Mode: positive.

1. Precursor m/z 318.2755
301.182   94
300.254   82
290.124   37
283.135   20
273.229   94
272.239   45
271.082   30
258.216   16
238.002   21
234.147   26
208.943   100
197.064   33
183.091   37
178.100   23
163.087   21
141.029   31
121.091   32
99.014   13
Best ion formula, uncertain: C19H37NNaO+. This ion alone may not settle the call. Retention time: 27.0 min.

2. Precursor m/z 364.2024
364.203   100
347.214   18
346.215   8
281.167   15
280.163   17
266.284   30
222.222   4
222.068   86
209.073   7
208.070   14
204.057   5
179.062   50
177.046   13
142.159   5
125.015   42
Best ion formula, uncertain: C21H31ClNO2+. (p = 0.53). Retention time: 22.1 min.
Peak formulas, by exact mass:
  364.203 C21H31ClNO2+ precursor
  281.167 C17H26ClO+ (C4H5NO lost)
  222.222 C15H28N+ (C6H3ClO2 lost)
  222.068 C12H13ClNO+ (C9H18O lost)
  209.073 C12H14ClO+ (C9H17NO lost)
  204.057 C12H11ClN+ (C9H20O2 lost)
  179.062 C11H12Cl+ (C10H19NO2 lost)
  177.046 C11H10Cl+ (C10H21NO2 lost)
  142.159 C9H20N+
  125.015 C7H6Cl+

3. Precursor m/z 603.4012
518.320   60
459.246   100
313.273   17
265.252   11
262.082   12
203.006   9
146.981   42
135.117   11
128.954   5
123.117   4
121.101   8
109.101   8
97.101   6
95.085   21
By mass alone: 135.117 C10H15+, 121.101 C9H13+, 109.101 C8H13+, 97.101 C7H13+, 95.085 C7H11+. Retention time: 16.8 min.

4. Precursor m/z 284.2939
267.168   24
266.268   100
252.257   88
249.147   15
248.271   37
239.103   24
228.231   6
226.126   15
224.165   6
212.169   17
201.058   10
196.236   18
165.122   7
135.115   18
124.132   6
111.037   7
Best ion formula, uncertain: C18H38NO+. Retention time: 6.1 min.

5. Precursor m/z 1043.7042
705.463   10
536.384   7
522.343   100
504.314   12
Best ion formula, uncertain: C52H105N2O14P2+. This ion alone may not settle the call. Some main peaks are unassigned, so the spectrum may be mixed. Retention time: 18.2 min.

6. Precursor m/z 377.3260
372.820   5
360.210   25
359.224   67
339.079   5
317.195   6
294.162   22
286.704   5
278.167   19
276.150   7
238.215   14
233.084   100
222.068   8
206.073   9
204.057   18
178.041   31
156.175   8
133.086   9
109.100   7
By mass alone: 156.175 C10H22N+, 133.086 C6H13O3+, 109.100 C8H13+. Retention time: 18.9 min.

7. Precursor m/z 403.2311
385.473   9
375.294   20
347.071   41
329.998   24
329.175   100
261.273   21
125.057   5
Best ion formula, uncertain: C20H35O8+. Retention time: 15.5 min.

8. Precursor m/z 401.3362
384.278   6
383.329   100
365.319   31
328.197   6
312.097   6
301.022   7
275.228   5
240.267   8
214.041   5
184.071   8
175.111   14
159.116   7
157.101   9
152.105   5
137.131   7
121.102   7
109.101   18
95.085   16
By mass alone: 157.101 C12H13+, 137.131 C10H17+, 121.102 C9H13+, 109.101 C8H13+, 95.085 C7H11+. Ranked ion formulas (unconfirmed): C25H46NaO2+ (59% of fragment height). Retention time: 20.0 min.

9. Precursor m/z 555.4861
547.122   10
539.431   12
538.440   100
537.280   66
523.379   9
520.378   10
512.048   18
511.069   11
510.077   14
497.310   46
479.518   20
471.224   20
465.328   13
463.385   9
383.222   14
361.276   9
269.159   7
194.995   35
Best ion formula, uncertain: C36H63N2O2+. This ion alone may not settle the call. Some main peaks are unassigned, so the spectrum may be mixed. Retention time: 11.4 min.

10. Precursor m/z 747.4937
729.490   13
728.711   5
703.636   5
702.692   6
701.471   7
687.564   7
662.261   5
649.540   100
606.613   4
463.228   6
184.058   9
Best ion formula, uncertain: C41H73NaO8P+. A better scan would help confirm this. Retention time: 29.5 min.

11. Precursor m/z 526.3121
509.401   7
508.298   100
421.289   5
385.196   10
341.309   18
The ion is C24H49NO9P+. A better scan would help confirm this. Retention time: 21.6 min.

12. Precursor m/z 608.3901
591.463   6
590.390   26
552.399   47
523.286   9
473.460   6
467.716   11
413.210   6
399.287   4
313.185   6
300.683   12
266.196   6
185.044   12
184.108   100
Ranked ion formulas (unconfirmed): C30H59NO9P+ (51% of fragment height). Retention time: 22.9 min.

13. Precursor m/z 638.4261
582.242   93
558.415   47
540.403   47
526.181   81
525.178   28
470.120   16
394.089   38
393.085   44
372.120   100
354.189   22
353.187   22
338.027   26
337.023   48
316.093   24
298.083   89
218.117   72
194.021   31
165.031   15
Unknown. Retention time: 25.3 min.

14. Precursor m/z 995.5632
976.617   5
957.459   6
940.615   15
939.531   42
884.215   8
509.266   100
Best ion formula, uncertain: C58H86NaO8P2+. This ion alone may not settle the call. Retention time: 14.0 min.

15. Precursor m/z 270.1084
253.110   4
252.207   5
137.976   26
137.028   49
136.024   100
Ranked ion formulas (unconfirmed): C12H20N3S2+ (59% of fragment height). Retention time: 3.1 min.

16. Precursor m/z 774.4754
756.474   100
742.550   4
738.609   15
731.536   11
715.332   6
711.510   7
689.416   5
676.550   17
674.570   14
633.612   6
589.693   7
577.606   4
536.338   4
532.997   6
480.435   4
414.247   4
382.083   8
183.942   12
Best ion formula, uncertain: C43H68NO11+. Retention time: 28.1 min.

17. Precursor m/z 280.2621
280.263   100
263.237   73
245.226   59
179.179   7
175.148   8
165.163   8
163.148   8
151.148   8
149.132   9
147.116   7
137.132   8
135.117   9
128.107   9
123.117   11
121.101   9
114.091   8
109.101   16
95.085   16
Likely the lipid FA 18:2 amide (C18H33NO, [M+H]+). (p = 0.75). Retention time: 17.6 min.
Peak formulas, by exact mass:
  280.263 C18H34NO+ precursor
  263.237 C18H31O+ (NH3 lost)
  245.226 C18H29+ (H2O + NH3 lost)
  179.179 C13H23+ (C5H11NO lost)
  165.163 C12H21+ (C6H13NO lost)
  163.148 C12H19+ (C6H15NO lost)
  151.148 C11H19+ (C7H15NO lost)
  149.132 C11H17+ (C7H17NO lost)
  147.116 C11H15+ (C7H19NO lost)
  137.132 C10H17+ (C8H17NO lost)
  135.117 C10H15+ (C8H19NO lost)
  128.107 C7H14NO+ (C11H20 lost)
  123.117 C9H15+ (C9H19NO lost)
  121.101 C9H13+ (C9H21NO lost)
  114.091 C6H12NO+ (C12H22 lost)
  109.101 C8H13+ (C10H21NO lost)
  95.085 C7H11+ (C11H23NO lost)

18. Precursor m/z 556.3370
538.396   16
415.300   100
Tentatively the lipid LPE 24:5 (C29H50NO7P, [M+H]+). A better scan would help confirm this. (p = 0.68). Retention time: 21.2 min.

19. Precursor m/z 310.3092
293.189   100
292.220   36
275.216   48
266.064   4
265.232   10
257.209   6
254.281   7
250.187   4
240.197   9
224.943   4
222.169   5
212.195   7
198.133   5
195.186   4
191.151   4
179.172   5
Best ion formula, uncertain: C20H40NO+. Some main peaks are unassigned, so the spectrum may be mixed. Retention time: 27.9 min.

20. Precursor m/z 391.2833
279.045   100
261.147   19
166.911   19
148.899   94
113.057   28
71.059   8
Best ion formula, uncertain: C24H39O4+. Some main peaks are unassigned, so the spectrum may be mixed. Retention time: 2.3 min.

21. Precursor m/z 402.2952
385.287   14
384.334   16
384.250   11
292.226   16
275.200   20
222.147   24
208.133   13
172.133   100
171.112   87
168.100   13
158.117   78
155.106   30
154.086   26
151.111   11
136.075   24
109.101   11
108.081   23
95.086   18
By mass alone: 158.117 C8H16NO2+, 154.086 C8H12NO2+, 109.101 C8H13+, 108.081 C7H10N+, 95.086 C7H11+. Retention time: 6.9 min.

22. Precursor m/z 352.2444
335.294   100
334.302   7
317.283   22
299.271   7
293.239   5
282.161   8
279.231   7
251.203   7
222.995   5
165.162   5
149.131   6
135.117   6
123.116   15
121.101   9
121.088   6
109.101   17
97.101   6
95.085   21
By mass alone: 149.131 C11H17+, 135.117 C10H15+, 123.116 C9H15+, 121.101 C9H13+, 109.101 C8H13+, 97.101 C7H13+, 95.085 C7H11+. Retention time: 18.8 min.

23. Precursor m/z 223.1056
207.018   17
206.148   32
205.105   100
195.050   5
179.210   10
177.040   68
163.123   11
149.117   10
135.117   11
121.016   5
By mass alone: 149.117 C7H17O3+. Retention time: 5.1 min.

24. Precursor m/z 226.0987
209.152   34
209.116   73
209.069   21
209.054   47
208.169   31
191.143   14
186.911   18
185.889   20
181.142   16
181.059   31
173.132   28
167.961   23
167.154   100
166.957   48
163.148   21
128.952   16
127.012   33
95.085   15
Best ion formula, uncertain: C12H17ClNO+. This ion alone may not settle the call. Retention time: 5.3 min.

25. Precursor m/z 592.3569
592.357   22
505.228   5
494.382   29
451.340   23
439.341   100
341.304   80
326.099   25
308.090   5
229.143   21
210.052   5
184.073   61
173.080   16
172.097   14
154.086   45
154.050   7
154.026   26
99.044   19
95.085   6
Neutral losses: H3PO4 to 494.382, C2H8NO4P to 451.340. By mass alone: 172.097 C8H14NO3+, 154.086 C8H12NO2+, 154.050 C7H8NO3+, 99.044 C5H7O2+, 95.085 C7H11+. Ranked ion formulas (unconfirmed): C29H55NO9P+ (97% of fragment height); C31H50N3O8+ (91% of fragment height). Retention time: 23.5 min.

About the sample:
Organism: Mus musculus
Acquired on: LTQ Orbitrap Velos
Method: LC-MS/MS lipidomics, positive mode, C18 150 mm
Time: 2 days
Strain: C57BL/6J
Extract: MPLEx chloroform/methanol, lipid phase
Material: brain cortex
Treatment: mock (PBS)
Title: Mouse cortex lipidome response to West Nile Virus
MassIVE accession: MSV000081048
